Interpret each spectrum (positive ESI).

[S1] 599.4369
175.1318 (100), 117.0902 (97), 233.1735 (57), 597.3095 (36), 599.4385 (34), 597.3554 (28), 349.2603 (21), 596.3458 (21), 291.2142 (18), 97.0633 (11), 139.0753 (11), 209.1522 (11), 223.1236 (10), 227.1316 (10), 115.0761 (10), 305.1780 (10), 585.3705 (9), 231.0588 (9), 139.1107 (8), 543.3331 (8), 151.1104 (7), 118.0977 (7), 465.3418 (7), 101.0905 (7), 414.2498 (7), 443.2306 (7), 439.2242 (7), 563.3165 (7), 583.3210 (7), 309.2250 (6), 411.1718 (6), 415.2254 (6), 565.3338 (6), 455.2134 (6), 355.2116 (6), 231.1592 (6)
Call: [M+H]+ of C30H62O11; best candidate, uncertain: PPG (10), CC(O)COC(C)COC(C)COC(C)COC(C)COC(C)COC(C)COC(C)COC(C)COC(C)CO. Class: Organooxygen compounds. Estimated probability 0.60. Elutes at 4.8 min.
Structure candidates for C30H62O11 [M+H]+, most likely first: PPG (10), CC(O)COC(C)COC(C)COC(C)COC(C)COC(C)COC(C)COC(C)COC(C)COC(C)CO 60%; CC(O)COC(C)COC(C)COC(C)COC(C)COCC(C)OCC(C)OCC(C)OCC(C)OCC(C)O 17%; not listed 23%
Peak formulas, by exact mass: 117.0902 C6H13O2+; 139.0753 C8H11O2+; 139.1107 C9H15O+; 151.1104 C10H15O+; 175.1318 C9H19O3+; 209.1522 C13H21O2+; 231.1592 C12H23O4+; 233.1735 C12H25O4+; 309.2250 C15H33O6+; 465.3418 C24H49O8+; 599.4385 C30H63O11+ (precursor)

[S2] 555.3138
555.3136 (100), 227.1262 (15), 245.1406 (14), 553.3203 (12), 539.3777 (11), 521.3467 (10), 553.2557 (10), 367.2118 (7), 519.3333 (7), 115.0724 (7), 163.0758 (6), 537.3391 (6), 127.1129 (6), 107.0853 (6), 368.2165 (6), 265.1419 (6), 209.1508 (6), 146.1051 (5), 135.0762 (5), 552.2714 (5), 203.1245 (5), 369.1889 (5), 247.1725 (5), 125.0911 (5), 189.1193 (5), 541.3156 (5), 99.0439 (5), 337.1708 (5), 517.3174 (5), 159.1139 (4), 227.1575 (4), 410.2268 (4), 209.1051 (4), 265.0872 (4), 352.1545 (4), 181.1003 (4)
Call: Tentative composition C27H48NaO10+. Another ion of the same compound would help confirm this. Elutes at 4.7 min.

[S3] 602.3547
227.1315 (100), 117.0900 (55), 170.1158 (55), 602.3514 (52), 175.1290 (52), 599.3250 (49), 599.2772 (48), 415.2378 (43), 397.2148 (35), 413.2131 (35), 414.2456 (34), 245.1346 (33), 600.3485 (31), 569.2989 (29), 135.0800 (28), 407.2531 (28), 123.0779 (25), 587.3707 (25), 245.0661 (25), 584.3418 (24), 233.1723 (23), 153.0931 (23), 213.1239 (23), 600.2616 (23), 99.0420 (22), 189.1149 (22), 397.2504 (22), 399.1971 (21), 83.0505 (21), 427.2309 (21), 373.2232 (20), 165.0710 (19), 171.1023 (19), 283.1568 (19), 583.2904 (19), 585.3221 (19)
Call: Tentative composition C30H52NO11+. Another ion of the same compound would help confirm this. Elutes at 4.8 min.

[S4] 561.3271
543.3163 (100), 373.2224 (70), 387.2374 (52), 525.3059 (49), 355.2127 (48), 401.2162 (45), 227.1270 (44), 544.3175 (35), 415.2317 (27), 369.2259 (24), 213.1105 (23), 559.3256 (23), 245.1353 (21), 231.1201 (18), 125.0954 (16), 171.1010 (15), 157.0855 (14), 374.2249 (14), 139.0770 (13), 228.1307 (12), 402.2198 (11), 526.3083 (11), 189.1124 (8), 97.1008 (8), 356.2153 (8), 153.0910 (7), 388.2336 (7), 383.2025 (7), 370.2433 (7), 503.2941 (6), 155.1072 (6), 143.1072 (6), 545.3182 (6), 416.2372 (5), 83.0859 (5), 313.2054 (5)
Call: Tentative composition C28H49O11+. Elutes at 4.8 min.
Peak formulas, by exact mass: 83.0859 C6H11+; 97.1008 C7H13+; 125.0954 C8H13O+; 143.1072 C8H15O2+; 153.0910 C9H13O2+; 155.1072 C9H15O2+; 157.0855 C8H13O3+; 171.1010 C9H15O3+; 189.1124 C9H17O4+; 213.1105 C11H17O4+; 227.1270 C12H19O4+; 369.2259 C20H33O6+; 373.2224 C19H33O7+; 387.2374 C20H35O7+; 401.2162 C20H33O8+; 415.2317 C21H35O8+; 525.3059 C28H45O9+ (2 H2O lost); 543.3163 C28H47O10+ (H2O lost)

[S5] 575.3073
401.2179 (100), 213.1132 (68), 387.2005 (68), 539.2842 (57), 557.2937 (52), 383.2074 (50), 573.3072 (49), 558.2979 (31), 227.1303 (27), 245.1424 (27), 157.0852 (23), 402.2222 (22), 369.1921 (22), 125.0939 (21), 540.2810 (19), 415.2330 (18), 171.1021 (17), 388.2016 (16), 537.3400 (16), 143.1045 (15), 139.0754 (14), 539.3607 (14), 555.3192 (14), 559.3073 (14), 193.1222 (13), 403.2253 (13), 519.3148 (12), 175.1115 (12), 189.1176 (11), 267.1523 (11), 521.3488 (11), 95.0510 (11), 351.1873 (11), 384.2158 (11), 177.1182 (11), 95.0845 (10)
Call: Tentative composition C28H47O12+. This scan alone may not settle the call. Elutes at 4.7 min.

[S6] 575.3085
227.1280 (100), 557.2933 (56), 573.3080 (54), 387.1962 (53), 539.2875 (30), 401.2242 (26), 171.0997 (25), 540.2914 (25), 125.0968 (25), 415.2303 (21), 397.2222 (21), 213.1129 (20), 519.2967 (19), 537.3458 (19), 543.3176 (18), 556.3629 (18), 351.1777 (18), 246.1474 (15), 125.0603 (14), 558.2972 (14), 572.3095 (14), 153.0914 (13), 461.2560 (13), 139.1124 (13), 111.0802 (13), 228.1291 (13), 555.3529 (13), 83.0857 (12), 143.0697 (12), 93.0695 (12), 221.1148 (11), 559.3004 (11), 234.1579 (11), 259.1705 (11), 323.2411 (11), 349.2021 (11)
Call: Tentative composition C28H47O12+. This scan alone may not settle the call. Elutes at 4.7 min.

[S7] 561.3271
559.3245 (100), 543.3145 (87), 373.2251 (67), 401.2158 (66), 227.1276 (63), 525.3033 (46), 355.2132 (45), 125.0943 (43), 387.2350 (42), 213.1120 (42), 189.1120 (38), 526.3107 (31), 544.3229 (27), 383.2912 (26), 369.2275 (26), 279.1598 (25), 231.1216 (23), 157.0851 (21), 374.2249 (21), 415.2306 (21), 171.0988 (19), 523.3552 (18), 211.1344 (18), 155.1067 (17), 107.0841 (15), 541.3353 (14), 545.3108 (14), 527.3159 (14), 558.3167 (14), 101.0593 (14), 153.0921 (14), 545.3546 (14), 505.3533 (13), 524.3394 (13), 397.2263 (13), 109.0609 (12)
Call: Composition C28H49O11+; not identified further. Elutes at 4.8 min.

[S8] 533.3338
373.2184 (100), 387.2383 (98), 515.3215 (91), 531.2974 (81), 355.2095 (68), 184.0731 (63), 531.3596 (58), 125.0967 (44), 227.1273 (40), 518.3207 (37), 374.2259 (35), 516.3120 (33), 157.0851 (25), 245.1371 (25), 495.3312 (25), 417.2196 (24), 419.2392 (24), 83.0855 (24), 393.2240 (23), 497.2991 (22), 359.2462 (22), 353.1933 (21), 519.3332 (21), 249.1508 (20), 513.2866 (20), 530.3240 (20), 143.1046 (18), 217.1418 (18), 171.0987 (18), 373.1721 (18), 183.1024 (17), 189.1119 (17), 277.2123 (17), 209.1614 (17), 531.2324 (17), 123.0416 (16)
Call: Losses from the precursor: H2O to 515.3215. Small ions: 83.0855 C6H11+. Ranked ion formulas (unconfirmed): C28H45N4O6+ 0.28. Elutes at 4.7 min.

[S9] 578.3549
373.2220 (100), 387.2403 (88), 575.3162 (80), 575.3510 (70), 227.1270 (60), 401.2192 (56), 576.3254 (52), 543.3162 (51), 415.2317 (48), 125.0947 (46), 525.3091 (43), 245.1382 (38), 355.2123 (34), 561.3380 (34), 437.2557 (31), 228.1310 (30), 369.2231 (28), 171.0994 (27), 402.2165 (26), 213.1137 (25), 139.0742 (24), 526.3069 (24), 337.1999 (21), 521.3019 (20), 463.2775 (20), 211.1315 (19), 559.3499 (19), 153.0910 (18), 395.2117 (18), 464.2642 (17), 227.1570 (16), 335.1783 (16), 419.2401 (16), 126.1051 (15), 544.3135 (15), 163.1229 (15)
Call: Composition C28H52NO11+; not identified further. This scan alone may not settle the call. Elutes at 4.8 min.

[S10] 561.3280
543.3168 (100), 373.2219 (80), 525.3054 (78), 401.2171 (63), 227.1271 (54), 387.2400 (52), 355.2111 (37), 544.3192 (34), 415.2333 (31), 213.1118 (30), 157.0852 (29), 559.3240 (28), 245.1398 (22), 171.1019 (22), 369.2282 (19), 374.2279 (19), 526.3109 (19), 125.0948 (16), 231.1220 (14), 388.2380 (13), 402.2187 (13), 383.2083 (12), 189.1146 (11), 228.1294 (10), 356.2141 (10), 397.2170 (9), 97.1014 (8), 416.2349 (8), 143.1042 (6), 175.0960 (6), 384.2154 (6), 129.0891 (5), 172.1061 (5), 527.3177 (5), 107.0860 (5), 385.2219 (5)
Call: Tentative composition C28H49O11+. Elutes at 4.8 min.
Peak formulas, by exact mass: 97.1014 C7H13+; 107.0860 C8H11+; 125.0948 C8H13O+; 157.0852 C8H13O3+; 171.1019 C9H15O3+; 175.0960 C8H15O4+; 213.1118 C11H17O4+; 227.1271 C12H19O4+; 231.1220 C11H19O5+; 355.2111 C19H31O6+; 373.2219 C19H33O7+; 385.2219 C20H33O7+; 401.2171 C20H33O8+; 415.2333 C21H35O8+; 525.3054 C28H45O9+ (2 H2O lost); 543.3168 C28H47O10+ (H2O lost)

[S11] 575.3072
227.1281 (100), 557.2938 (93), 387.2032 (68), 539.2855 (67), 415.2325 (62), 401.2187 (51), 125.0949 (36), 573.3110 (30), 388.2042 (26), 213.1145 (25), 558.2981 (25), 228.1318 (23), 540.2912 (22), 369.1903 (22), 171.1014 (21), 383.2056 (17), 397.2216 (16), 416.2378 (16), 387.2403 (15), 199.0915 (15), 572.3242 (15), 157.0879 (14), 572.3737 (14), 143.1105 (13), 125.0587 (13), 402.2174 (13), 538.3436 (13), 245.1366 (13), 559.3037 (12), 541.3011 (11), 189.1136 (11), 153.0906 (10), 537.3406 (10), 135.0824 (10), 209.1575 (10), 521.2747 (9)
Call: Tentative composition C28H47O12+. Elutes at 4.7 min.
Peak formulas, by exact mass: 125.0587 C7H9O2+; 125.0949 C8H13O+; 153.0906 C9H13O2+; 171.1014 C9H15O3+; 227.1281 C12H19O4+; 245.1366 C12H21O5+; 369.1903 C19H29O7+; 383.2056 C20H31O7+; 397.2216 C21H33O7+; 415.2325 C21H35O8+; 521.2747 C28H41O9+ (3 H2O lost); 539.2855 C28H43O10+ (2 H2O lost); 557.2938 C28H45O11+ (H2O lost)

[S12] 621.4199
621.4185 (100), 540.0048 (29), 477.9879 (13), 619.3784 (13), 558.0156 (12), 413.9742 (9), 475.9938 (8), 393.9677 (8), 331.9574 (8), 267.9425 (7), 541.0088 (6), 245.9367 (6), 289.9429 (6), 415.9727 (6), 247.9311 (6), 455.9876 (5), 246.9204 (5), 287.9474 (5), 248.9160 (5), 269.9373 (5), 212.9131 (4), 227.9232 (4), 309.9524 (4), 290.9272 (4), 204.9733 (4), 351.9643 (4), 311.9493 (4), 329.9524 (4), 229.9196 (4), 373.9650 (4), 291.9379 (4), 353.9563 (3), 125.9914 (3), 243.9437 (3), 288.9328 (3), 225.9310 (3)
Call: Tentative composition C30H62NaO11+. Another ion of the same compound would help confirm this. Elutes at 4.8 min.

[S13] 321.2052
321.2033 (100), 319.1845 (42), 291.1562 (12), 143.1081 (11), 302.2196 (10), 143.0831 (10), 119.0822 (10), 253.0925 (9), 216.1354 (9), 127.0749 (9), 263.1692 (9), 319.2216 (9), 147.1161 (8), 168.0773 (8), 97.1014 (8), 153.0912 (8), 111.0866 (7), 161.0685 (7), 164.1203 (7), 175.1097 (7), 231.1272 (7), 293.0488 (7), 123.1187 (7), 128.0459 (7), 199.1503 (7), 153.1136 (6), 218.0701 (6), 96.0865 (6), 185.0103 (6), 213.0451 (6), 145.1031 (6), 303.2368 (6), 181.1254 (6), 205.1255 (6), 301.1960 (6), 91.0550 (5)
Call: Tentative composition C19H29O4+. This spectrum alone may not be enough to confirm it. Elutes at 4.6 min.

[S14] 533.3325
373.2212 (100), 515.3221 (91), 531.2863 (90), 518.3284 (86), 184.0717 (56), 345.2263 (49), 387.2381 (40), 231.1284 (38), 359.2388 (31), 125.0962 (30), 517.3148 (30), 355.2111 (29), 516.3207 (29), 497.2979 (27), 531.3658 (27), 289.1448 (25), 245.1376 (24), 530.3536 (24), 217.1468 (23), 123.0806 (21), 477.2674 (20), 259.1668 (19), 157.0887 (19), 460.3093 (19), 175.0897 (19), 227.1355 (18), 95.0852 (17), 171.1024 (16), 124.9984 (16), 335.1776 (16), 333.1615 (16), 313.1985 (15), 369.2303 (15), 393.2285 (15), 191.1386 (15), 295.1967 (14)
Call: Losses from the precursor: H2O to 515.3221, C4H8 to 477.2674. Small ions: 125.0962 C8H13O+, 123.0806 C8H11O+, 95.0852 C7H11+. Elutes at 4.7 min.

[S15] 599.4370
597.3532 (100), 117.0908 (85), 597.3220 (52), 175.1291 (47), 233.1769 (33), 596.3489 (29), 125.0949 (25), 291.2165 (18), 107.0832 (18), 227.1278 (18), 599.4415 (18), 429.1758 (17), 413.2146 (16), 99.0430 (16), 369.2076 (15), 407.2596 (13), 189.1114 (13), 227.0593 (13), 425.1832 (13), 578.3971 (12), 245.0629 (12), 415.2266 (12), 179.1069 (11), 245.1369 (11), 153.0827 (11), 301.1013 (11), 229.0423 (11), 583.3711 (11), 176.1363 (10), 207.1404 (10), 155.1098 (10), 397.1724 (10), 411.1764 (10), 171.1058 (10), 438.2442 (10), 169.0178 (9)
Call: Tentative composition C30H63O11+. Elutes at 4.8 min.

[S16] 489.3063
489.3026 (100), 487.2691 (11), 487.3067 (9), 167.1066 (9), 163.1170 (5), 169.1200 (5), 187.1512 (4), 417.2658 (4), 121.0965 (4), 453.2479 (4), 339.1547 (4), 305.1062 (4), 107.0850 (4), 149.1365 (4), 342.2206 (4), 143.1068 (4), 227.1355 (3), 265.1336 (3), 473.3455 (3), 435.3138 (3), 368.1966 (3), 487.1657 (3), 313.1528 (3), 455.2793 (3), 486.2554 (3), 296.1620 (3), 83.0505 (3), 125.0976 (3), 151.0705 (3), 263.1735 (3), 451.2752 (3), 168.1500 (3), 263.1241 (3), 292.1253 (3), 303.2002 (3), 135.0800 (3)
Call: Small ions: 167.1066 C10H15O2+, 143.1068 C8H15O2+, 135.0800 C9H11O+, 121.0965 C4H13N2O2+, 107.0850 C8H11+. Elutes at 4.6 min.
